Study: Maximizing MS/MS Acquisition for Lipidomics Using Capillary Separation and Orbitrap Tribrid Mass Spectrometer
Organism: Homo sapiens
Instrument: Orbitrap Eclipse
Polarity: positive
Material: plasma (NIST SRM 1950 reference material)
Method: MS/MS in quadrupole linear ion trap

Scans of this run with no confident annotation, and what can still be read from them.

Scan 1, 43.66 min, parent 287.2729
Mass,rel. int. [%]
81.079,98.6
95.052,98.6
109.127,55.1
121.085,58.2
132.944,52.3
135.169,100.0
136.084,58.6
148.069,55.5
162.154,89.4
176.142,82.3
Ion formula C21H35+; adduct and structure open. A better scan would help confirm this. Some main peaks are unassigned, so the spectrum may be mixed.

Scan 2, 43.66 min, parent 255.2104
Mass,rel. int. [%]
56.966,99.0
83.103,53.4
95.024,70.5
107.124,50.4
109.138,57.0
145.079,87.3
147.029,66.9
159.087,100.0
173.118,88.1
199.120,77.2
No confident formula. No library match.

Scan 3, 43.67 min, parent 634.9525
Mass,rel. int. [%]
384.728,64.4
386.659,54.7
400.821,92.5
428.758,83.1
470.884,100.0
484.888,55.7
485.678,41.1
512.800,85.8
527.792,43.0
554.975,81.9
Reads as inorganic or metal-containing ion. Confidence 0.65.

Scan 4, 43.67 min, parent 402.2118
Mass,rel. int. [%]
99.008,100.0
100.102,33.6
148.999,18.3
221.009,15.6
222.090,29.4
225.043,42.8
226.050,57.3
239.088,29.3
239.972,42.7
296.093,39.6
Best ion formula, uncertain: C19H32NO8+. Some main peaks are unassigned, so the spectrum may be mixed.

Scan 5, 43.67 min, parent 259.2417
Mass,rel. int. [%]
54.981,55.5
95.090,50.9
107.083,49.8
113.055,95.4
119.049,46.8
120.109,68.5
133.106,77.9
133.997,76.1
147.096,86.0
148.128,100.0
Ion formula C19H31+; adduct and structure open. A better scan would help confirm this. Some main peaks are unassigned, so the spectrum may be mixed.

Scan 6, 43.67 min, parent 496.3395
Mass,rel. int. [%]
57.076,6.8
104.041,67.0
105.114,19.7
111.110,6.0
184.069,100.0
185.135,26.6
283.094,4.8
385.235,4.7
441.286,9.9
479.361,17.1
Peaks explained: 385.235 C17H38O7P+, 283.094 C10H20O7P+. Best ion formula, uncertain: C24H51NO7P+. Some main peaks are unassigned, so the spectrum may be mixed.

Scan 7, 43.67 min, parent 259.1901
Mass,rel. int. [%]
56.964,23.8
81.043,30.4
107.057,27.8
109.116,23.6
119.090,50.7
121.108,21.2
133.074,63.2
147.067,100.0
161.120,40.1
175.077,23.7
No confident formula. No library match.

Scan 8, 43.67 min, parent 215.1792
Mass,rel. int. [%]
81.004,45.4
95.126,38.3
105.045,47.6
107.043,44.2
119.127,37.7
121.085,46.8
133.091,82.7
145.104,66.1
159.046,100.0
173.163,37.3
No confident formula. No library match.

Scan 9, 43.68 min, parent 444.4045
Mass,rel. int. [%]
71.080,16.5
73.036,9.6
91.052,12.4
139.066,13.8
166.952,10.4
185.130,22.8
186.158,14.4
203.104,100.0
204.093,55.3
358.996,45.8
Best ion formula, uncertain: C26H54NO4+. Some main peaks are unassigned, so the spectrum may be mixed.

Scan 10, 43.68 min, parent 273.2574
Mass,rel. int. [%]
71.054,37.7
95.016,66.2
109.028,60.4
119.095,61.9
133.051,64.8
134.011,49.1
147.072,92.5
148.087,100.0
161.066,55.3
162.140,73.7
Ion formula C20H33+; adduct and structure open. A better scan would help confirm this. Some main peaks are unassigned, so the spectrum may be mixed.

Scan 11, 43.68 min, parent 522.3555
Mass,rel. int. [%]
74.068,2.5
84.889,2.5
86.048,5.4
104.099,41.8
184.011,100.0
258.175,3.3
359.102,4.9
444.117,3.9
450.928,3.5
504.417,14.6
Best ion formula, uncertain: C26H53NO7P+. A better scan would help confirm this. Some main peaks are unassigned, so the spectrum may be mixed.

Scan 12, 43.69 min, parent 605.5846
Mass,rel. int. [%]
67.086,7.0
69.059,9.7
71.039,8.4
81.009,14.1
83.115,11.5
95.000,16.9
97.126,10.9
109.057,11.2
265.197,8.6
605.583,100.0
No confident formula. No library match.

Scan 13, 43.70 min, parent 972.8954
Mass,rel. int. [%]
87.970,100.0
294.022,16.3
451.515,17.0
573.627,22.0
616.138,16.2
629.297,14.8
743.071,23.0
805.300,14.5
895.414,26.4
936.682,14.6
Best ion formula, uncertain: C62H118NO6+. Some main peaks are unassigned, so the spectrum may be mixed.

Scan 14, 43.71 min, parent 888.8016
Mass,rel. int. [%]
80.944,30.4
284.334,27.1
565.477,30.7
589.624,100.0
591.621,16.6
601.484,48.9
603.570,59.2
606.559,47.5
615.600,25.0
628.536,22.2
Ion formula C56H106NO6+; adduct and structure open.

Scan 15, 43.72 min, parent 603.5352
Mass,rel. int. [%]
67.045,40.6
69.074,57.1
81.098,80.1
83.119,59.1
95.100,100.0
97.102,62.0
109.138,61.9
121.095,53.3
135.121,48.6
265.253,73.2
Best ion formula, uncertain: C39H71O4+.

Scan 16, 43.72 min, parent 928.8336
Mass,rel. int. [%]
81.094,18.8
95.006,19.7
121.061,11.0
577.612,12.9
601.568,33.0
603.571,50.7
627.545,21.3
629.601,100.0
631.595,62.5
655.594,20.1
Best ion formula, uncertain: C59H110NO6+.

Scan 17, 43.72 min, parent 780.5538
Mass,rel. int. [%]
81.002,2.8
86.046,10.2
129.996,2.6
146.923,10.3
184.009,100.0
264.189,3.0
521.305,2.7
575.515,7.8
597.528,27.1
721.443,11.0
Best ion formula, uncertain: C44H79NO8P+.

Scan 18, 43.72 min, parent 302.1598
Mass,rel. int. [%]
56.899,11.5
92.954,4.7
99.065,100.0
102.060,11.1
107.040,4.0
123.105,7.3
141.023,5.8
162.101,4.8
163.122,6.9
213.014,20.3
Best ion formula, uncertain: C14H24NO6+. A better scan would help confirm this.

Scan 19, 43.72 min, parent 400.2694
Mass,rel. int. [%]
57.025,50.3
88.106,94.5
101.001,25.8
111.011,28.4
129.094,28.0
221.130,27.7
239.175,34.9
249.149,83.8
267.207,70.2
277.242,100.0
Best ion formula, uncertain: C21H38NO6+. Some main peaks are unassigned, so the spectrum may be mixed.

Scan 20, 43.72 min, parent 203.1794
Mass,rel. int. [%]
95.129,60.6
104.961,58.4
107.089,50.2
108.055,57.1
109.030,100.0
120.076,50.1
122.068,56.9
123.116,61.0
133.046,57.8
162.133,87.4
No confident formula. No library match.

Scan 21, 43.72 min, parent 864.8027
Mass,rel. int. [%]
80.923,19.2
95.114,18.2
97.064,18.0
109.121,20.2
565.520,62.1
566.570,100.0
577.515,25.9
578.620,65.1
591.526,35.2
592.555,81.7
Fragment formulas: 578.620 C39H80NO+, 97.064 C6H9O+. Best ion formula, uncertain: C54H106NO6+.

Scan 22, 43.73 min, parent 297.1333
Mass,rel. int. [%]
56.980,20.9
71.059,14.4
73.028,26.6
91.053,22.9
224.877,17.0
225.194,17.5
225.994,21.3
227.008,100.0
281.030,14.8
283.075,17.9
No confident formula. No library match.

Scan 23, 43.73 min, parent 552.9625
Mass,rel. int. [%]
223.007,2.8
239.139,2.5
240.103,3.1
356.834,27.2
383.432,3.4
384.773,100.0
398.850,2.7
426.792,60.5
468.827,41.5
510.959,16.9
Reads as inorganic or metal-containing ion. Confidence 0.65.

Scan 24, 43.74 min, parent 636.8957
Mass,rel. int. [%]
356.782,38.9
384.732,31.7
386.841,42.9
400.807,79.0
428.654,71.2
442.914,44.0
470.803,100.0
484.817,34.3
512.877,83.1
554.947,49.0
Reads as inorganic or metal-containing ion. Confidence 0.65.

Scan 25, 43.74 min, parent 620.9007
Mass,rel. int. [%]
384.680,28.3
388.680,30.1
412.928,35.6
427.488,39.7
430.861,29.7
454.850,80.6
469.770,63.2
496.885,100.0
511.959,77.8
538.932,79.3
Reads as inorganic or metal-containing ion. Confidence 0.65.

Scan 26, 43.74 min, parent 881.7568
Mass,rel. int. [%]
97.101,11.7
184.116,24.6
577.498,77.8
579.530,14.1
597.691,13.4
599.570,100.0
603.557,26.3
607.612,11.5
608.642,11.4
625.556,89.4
Likely formula C55H102O6 ([M+Na]+, ion C55H102NaO6+). Likely class: Glycerolipids. A better scan would help confirm this. Confidence 0.90.

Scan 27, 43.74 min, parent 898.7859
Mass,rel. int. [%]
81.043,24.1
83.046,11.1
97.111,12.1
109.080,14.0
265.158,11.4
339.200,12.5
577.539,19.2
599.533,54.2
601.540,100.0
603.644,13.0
Main product ions: 603.644 C42H83O+, 601.540 C36H73O6+, 265.158 C19H21O+. Best ion formula, uncertain: C57H104NO6+.

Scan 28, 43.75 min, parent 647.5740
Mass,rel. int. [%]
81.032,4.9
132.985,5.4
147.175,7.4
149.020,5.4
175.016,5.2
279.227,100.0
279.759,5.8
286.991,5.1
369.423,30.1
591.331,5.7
Best ion formula, uncertain: C43H76NaO2+.

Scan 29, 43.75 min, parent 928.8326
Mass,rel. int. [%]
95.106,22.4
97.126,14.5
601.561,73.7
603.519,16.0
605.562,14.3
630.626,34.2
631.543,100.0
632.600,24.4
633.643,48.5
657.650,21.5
Best ion formula, uncertain: C59H110NO6+.

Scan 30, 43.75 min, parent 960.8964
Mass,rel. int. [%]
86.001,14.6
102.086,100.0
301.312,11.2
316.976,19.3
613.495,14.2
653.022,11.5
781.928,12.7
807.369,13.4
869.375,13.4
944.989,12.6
Best ion formula, uncertain: C61H118NO6+. Some main peaks are unassigned, so the spectrum may be mixed.

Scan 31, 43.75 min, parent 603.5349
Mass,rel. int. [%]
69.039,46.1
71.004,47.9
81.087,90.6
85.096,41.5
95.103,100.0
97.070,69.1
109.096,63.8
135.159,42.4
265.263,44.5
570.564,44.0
Best ion formula, uncertain: C39H71O4+. Some main peaks are unassigned, so the spectrum may be mixed.

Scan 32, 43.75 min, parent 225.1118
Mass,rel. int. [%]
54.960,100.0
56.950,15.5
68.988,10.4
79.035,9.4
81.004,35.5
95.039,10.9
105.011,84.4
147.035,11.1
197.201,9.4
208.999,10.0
Ion formula C12H17O4+; adduct and structure open. A better scan would help confirm this.

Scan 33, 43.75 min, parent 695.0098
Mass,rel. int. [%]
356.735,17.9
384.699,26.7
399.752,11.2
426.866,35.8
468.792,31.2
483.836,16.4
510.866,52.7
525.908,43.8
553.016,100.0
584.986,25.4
Reads as inorganic or metal-containing ion. Confidence 0.65.

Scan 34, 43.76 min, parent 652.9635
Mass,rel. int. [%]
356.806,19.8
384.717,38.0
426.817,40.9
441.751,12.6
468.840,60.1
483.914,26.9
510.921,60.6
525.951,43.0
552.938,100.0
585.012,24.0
Reads as inorganic or metal-containing ion. Confidence 0.65.
